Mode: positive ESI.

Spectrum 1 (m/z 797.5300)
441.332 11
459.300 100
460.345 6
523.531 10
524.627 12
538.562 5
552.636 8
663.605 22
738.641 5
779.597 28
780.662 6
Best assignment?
C42H79NaO10P+; most likely C42H79O10P as [M+Na]+. No structure assigned. Likely class: Glycerophospholipids. A better scan would help confirm this. RT = 5004 s.
Peaks: 459.300 = C26H45NaO3P+

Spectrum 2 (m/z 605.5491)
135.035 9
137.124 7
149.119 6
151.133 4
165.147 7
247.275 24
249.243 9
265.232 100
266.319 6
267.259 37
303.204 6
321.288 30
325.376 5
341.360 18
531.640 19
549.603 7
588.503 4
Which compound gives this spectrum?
Composition C39H73O4+; not identified further. A better scan would help confirm this. Much of the strong signal is not assigned to this ion. RT = 4900 s

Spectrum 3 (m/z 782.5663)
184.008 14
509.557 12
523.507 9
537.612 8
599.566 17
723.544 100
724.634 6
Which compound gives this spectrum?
Tentative composition C44H81NO8P+. Much of the strong signal is not assigned to this ion. RT = 4917 s

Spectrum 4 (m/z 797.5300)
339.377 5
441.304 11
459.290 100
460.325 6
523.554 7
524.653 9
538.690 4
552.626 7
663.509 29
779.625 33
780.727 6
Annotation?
Tentative composition C42H79NaO10P+. A better scan would help confirm this. RT = 4885 s

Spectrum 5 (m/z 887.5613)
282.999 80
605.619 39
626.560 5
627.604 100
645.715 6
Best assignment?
Tentatively the lipid PI 36:1 (C45H85O13P, [M+Na]+). A better scan would help confirm this. RT = 4880 s

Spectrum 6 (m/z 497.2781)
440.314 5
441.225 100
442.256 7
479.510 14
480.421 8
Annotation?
Composition C28H43NaO4P+; not identified further. Another ion of the same compound would help confirm this. Much of the strong signal is not assigned to this ion. RT = 4882 s

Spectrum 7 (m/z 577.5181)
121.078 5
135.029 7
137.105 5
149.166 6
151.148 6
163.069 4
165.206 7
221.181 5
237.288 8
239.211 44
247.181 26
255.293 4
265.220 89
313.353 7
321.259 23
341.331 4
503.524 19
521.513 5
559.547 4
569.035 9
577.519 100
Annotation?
Composition C37H69O4+; not identified further. A better scan would help confirm this. Much of the strong signal is not assigned to this ion. RT = 4879 s

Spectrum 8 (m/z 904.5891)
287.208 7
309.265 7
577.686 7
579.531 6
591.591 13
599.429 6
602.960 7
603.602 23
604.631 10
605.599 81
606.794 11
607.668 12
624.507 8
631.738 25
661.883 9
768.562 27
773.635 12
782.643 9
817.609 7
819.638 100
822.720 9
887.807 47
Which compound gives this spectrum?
Tentative composition C47H87NO13P+. Much of the strong signal is not assigned to this ion. RT = 4968 s

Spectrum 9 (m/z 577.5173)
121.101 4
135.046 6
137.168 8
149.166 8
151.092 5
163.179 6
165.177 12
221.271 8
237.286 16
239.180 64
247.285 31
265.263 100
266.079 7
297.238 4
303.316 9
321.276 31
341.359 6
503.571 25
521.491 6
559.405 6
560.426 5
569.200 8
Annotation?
Composition C37H69O4+; not identified further. A better scan would help confirm this. RT = 4942 s

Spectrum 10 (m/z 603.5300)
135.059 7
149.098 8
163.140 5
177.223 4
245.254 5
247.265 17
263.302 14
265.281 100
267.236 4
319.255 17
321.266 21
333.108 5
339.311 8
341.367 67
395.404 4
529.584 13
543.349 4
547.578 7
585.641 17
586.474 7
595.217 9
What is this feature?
Composition C39H71O4+; not identified further. A better scan would help confirm this. Much of the strong signal is not assigned to this ion. RT = 4990 s

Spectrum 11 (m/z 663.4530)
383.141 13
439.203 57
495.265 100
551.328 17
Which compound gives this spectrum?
[M+H]+ of C42H63O4P; probably Tris(2,4-di-tert-butylphenyl)phosphate, CC(C)(C)c1ccc(OP(=O)(Oc2ccc(C(C)(C)C)cc2C(C)(C)C)Oc2ccc(C(C)(C)C)cc2C(C)(C)C)c(C(C)(C)C)c1 or a near isomer. Likely class: Organic phosphoric acids and derivatives. RT = 4987 s.
Peaks: 383.141 = C22H24O4P+; 439.203 = C26H32O4P+; 495.265 = C30H40O4P+; 551.328 = C34H48O4P+
Candidates for C42H63O4P [M+H]+, with the chance of each: Tris(2,4-di-tert-butylphenyl)phosphate, CC(C)(C)c1ccc(OP(=O)(Oc2ccc(C(C)(C)C)cc2C(C)(C)C)Oc2ccc(C(C)(C)C)cc2C(C)(C)C)c(C(C)(C)C)c1: 0.43; tris(3,5-ditert-butylphenyl) phosphate, CC(C)(C)c1cc(OP(=O)(Oc2cc(C(C)(C)C)cc(C(C)(C)C)c2)Oc2cc(C(C)(C)C)cc(C(C)(C)C)c2)cc(C(C)(C)C)c1: 0.03; something else: 0.54

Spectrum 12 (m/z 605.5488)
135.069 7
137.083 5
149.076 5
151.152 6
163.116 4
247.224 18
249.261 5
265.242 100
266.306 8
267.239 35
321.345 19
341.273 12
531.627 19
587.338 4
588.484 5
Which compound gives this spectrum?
Tentative composition C39H73O4+. A better scan would help confirm this. Much of the strong signal is not assigned to this ion. RT = 4964 s

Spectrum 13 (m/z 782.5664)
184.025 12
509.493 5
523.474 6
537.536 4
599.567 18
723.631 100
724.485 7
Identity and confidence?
Composition C42H82NNaO8P+; not identified further. A better scan would help confirm this. Much of the strong signal is not assigned to this ion. RT = 4981 s

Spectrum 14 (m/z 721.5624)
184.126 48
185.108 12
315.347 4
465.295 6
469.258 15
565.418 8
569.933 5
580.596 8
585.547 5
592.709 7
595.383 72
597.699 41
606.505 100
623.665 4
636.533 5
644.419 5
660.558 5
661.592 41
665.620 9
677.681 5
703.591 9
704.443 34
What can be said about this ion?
Tentative composition C42H78N2O5P+. A better scan would help confirm this. RT = 4903 s

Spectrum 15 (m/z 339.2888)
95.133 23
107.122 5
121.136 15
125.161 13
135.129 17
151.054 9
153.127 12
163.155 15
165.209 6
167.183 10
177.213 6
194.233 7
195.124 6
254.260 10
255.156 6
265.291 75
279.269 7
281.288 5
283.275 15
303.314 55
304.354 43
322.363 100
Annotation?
Tentative composition C21H39O3+. A better scan would help confirm this. Much of the strong signal is not assigned to this ion. RT = 4936 s

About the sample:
Organism: Homo sapiens
Mass spectrometer: LTQ Orbitrap Velos
Preparation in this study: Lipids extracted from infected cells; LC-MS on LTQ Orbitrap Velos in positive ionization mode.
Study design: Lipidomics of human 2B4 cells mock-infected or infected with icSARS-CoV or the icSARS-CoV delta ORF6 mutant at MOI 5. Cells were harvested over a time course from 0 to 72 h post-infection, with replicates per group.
Time: 12 h post-infection
Method: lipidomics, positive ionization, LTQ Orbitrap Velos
Strain: 2B4
Treatment: icSARS-CoV delta ORF6 mutant infection
Material: cells
Dose: MOI 5
Project: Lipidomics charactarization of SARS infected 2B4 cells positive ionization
Tags: proteomics
Accession: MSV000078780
